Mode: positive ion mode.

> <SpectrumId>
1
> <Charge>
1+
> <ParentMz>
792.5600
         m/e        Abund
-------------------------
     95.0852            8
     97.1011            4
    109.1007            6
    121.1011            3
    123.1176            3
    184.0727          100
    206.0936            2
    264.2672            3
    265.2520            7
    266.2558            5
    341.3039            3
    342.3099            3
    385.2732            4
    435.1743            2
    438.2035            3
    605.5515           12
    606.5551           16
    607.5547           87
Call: By mass alone: 109.1007 C8H13+, 95.0852 C7H11+. Formula: undetermined. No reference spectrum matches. tR 1812 s.

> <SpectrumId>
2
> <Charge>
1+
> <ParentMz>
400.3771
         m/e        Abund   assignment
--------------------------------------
    129.0907           43   C7H13O2+
    298.3099           33  C19H40NO+
    311.2938            2 C20H39O2+ (loss of C4H11NO)
    400.3775          100  precursor
Call: Best ion formula, uncertain: C24H50NO3+. (p = 0.74). tR 1815 s.

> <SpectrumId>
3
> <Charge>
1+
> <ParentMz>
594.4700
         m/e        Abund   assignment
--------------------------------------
    104.1068          100   C5H14NO+
    105.1100           28
    106.1103            3
    124.9995            4
    184.0728           21  C9H12O4+•
    185.0764            6
    186.0774            3
    509.4064            2
    594.4745           31  precursor
Call: Best ion formula, uncertain: C35H64NO6+. This scan alone may not settle the call. (p = 0.78). tR 1847 s.

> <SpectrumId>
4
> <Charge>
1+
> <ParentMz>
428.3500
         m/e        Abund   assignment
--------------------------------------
    165.0907           12  C10H13O2+
    185.1532           81  C11H21O2+
    270.2784          100  C17H36NO+
    271.2815            4
    288.2901            3
    401.3404            3
Call: Best ion formula, uncertain: C28H46NO2+. This scan alone may not settle the call. (p = 0.76). tR 1950 s.

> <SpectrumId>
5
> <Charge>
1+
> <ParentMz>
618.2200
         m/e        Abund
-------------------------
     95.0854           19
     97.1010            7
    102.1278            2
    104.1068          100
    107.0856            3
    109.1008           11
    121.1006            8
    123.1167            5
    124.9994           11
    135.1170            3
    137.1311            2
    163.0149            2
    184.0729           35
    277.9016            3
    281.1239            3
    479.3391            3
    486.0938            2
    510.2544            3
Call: By mass alone: 123.1167 C9H15+, 121.1006 C9H13+, 109.1008 C8H13+, 104.1068 C5H14NO+, 97.1010 C7H13+, 95.0854 C7H11+. Commonly read as 104.1068 (choline), though other structures fit. Formula: undetermined. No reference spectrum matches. tR 1954 s.

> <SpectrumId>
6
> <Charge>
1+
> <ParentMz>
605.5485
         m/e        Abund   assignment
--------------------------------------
    135.0713            6
    137.0215            5
    149.0763            6
    151.0631            7
    153.1429            4
    165.1101            6
    247.1659           20
    249.1928            7
    265.1942          100    C20H25+
    266.2087            5
    267.2093           38    C20H27+
    321.2511           21
    323.3014            4
    341.2912            9
    531.5090           18
    549.3323           29
    550.3355            3
    587.5274            4
Call: C39H73O4+; most likely C39H74O5 as [M+H-H2O]+. No structure assigned. This scan alone may not settle the call. (p = 0.87). tR 1994 s.

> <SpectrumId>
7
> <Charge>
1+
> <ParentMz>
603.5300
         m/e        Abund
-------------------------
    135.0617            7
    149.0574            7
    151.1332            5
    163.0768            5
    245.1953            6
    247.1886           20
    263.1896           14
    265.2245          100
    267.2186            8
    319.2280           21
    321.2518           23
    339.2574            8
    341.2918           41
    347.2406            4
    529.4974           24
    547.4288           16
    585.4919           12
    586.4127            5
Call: The ion is C39H71O4+. This scan alone may not settle the call. tR 2008 s.

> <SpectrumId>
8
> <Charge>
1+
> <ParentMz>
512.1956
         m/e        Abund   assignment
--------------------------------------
    126.0546           11   C6H8NO2+
    138.0546           57   C7H8NO2+
    144.0650            6  C6H10NO3+
    168.0650           35  C8H10NO3+
    186.0755           39  C8H12NO4+
    204.0860          100  C8H14NO5+
    366.1384            8 C14H24NO10+
Call: Tentatively globo-H, CC(=O)NC1C(O)OC(CO)C(O)C1OC1OC(CO)C(O)C(O)C1OC1OC(C)C(O)C(O)C1O or a related isomer (C20H35NO15, [M+H-H2O]+). (p = 0.52). tR 2013 s.
Structure candidates for C20H35NO15 [M+H-H2O]+, most likely first: globo-H, CC(=O)NC1C(O)OC(CO)C(O)C1OC1OC(CO)C(O)C(O)C1OC1OC(C)C(O)C(O)C1O, p=0.27; Glycan Le-X Trisaccharide, CC(=O)NC1C(O)OC(CO)C(OC2OC(CO)C(O)C(O)C2O)C1OC1OC(C)C(O)C(O)C1O, p=0.08; Glycan Le-A Trisaccharide, CC(=O)NC1C(O)OC(CO)C(OC2OC(C)C(O)C(O)C2O)C1OC1OC(CO)C(O)C(O)C1O, p=0.06; other, p=0.59

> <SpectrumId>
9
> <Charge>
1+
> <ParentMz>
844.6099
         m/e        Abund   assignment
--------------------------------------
    183.9918            2
    256.2245            3
    264.2356           83
    265.2289            3
    282.2582            3
    490.5142            6
    502.5082           95
    503.5633            3
    504.5257           17
    520.5145          100
    521.5055            4
    659.6227           76 C43H81NO3+•
    682.5739           15 C44H76NO4+
    826.6573            3
Call: The ion is C46H86NO12+. This scan alone may not settle the call. (p = 0.96). tR 2191 s.

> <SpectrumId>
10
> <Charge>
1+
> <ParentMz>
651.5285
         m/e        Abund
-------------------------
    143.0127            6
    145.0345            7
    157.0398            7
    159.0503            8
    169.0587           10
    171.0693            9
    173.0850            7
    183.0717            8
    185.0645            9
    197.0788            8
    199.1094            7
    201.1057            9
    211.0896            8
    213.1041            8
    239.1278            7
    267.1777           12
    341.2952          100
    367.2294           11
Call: The ion is C43H71O4+. This scan alone may not settle the call. Much of the strong signal is not assigned to this ion. tR 2684 s.

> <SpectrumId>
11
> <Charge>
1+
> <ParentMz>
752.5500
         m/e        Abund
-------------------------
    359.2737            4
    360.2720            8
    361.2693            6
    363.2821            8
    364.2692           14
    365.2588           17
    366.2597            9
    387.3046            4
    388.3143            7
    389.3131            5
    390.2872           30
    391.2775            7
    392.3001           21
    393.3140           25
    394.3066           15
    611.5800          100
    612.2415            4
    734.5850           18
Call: Best ion formula, uncertain: C43H77NO7P+. What was isolated is the M+2 isotope of that ion. tR 2705 s.

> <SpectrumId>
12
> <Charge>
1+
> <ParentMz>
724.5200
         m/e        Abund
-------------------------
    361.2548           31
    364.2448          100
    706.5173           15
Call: Best ion formula, uncertain: C41H75NO7P+. This scan alone may not settle the call. tR 2716 s.

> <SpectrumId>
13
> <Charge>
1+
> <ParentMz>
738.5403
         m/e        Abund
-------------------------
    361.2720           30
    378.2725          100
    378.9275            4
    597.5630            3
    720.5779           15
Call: Best ion formula, uncertain: C42H77NO7P+. Much of the strong signal is not assigned to this ion. tR 2744 s.

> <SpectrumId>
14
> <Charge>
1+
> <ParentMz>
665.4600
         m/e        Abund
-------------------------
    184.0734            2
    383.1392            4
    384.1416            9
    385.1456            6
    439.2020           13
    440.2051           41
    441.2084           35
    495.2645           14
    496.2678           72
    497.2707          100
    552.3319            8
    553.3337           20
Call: Best ion formula, uncertain: C42H64O4P+. What was isolated is the M+2 isotope of that ion. tR 2816 s.

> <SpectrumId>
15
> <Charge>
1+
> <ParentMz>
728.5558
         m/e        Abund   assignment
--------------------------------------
     93.0698            5      C7H9+
     95.0853           18     C7H11+
     97.1010           12     C7H13+
    107.0854            5     C8H11+
    109.1009           13     C8H13+
    111.1165            5     C8H15+
    121.1009           15     C9H13+
    123.1164            4     C9H15+
    135.1163           12    C10H15+
    139.1110            3
    149.1321            6    C11H17+
    163.1476            4
    184.0727            3
    247.2416            4
    265.2519            6   C18H33O+
    292.2990           35   C20H38N+
    339.2884          100  C21H39O3+
    390.2754           18 C20H41NO4P+
Call: C41H79NO7P+; most likely C41H78NO7P as [M+H]+. No structure assigned. Likely class: Glycerophospholipids. (p = 0.90). tR 2875 s.

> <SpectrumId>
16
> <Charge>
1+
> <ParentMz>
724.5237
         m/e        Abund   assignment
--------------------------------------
    163.9836            3
    184.0276            8
    185.0200            4  C4H10O6P+
    186.0448            3
    361.2803           30
    364.2769           96
    386.2460            9
    441.2338            2
    459.2458            3
    561.5714            3
    583.5626            4
    601.5680            4
    681.5170          100 C40H74O6P+ (loss of HNCO)
    682.3566            4
    706.5666           17
Call: C41H75NO7P+; most likely C41H74NO7P as [M+H]+. No structure assigned. Likely class: Glycerophospholipids. This scan alone may not settle the call. (p = 0.80). tR 2900 s.

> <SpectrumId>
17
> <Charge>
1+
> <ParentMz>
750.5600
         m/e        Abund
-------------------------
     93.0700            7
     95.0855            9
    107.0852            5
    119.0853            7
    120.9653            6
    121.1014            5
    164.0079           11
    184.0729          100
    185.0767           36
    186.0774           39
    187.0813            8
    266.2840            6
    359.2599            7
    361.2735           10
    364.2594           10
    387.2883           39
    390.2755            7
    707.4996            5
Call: By mass alone: 119.0853 C9H11+, 107.0852 C8H11+, 95.0855 C7H11+, 93.0700 C7H9+. Formula: undetermined. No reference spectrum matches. tR 2902 s.

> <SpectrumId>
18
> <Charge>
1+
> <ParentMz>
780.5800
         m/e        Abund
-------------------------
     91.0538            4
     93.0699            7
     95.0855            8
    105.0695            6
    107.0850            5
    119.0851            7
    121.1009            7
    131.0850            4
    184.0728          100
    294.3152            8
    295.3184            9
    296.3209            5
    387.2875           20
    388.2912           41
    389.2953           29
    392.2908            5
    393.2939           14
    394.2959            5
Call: By mass alone: 121.1009 C9H13+, 119.0851 C9H11+, 107.0850 C8H11+, 105.0695 C8H9+, 95.0855 C7H11+, 93.0699 C7H9+. Formula: undetermined. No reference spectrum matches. tR 2947 s.

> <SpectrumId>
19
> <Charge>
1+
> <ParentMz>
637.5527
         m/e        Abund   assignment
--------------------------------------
     91.0540           20      C7H7+
     93.0696           33      C7H9+
     95.0853           46     C7H11+
     97.0647           31     C6H9O+
     97.1006           19     C7H13+
    105.0695           18      C8H9+
    107.0852           27     C8H11+
    109.1008           26     C8H13+
    119.0853           14     C9H11+
    121.1009           41     C9H13+
    131.0847           20    C10H11+
    135.1164           28    C10H15+
    145.1011           15    C11H13+
    307.2986          100   C21H39O+
    393.0851           14
    525.1785           30
    581.2397           39
    637.5566           23  precursor
Call: Best ion formula, uncertain: C43H73O3+. tR 2965 s.

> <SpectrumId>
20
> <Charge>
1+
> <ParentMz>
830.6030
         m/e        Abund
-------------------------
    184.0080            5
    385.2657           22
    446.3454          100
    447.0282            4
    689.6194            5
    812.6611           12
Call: Best ion formula, uncertain: C49H85NO7P+. This scan alone may not settle the call. tR 3130 s.

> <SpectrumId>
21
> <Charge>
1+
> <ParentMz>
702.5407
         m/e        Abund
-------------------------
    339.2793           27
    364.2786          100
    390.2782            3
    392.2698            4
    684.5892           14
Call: Best ion formula, uncertain: C39H77NO7P+. This scan alone may not settle the call. tR 3147 s.

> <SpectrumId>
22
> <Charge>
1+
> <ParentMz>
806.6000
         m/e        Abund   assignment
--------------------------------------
    184.0283           13  C8H9O3P+•
    294.2930            3
    361.2656            4
    385.2637           10
    386.2666           17
    387.2708           11
    389.3033            4  C25H41O3+
    392.2743          100
    392.9219            4
    415.3182           53  C27H43O3+
    418.3124           13
    420.3120           38 C25H42NO4+
    421.3195           58 C25H43NO4+•
    422.3031           30
    446.3409           23
    665.6115           14
    787.6252            4
    788.6387           35
Call: Best ion formula, uncertain: C47H85NO7P+. This scan alone may not settle the call. (p = 0.70). tR 3162 s.

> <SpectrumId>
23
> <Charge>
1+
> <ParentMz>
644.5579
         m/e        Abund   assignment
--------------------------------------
     95.0853            5     C7H11+
    109.1009            5     C8H13+
    121.1012            4
    132.0527            2
    155.0584            2
    247.2387            2
    250.2521           26   C17H32N+
    262.2523          100   C18H32N+
    264.2683           10   C18H34N+
    280.2625           12  C18H34NO+
    282.2811            3
    348.2557            3
    370.6836            3
    541.8336            2
Call: Best ion formula, uncertain: C41H74NO4+. This scan alone may not settle the call. (p = 0.78). tR 3163 s.

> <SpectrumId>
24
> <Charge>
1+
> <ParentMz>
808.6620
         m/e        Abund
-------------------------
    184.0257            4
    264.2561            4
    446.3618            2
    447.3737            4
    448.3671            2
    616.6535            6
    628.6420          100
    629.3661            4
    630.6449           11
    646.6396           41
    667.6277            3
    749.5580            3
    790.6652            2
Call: The ion is C48H90NO8+. This scan alone may not settle the call. tR 3177 s.

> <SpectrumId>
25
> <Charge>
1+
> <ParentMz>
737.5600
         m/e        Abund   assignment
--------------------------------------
    107.1066            2
    146.9810            6
    155.0100            8   C3H8O5P+
    157.1750            3
    184.0728          100 C5H15NO4P+
    185.0764           31
    186.0771           29
    211.0344            4
    218.0258            2
    228.1045            2
    249.1319            3
    299.7573            2
    456.2334            2
    601.0218            3
Call: Probably SM 37:5;O2, C42H77N2O6P, as [M+H]+. (p = 0.77). tR 3357 s.

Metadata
Organism or sample type: Homo sapiens
MS platform: LTQ Orbitrap Velos
Preparation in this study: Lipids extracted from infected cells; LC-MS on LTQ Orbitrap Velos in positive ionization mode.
This injection: material: cells; time: 60 h post-infection; strain: 2B4; dose: MOI 5; method: lipidomics, positive ionization, LTQ Orbitrap Velos; treatment: icSARS-CoV infection
Title: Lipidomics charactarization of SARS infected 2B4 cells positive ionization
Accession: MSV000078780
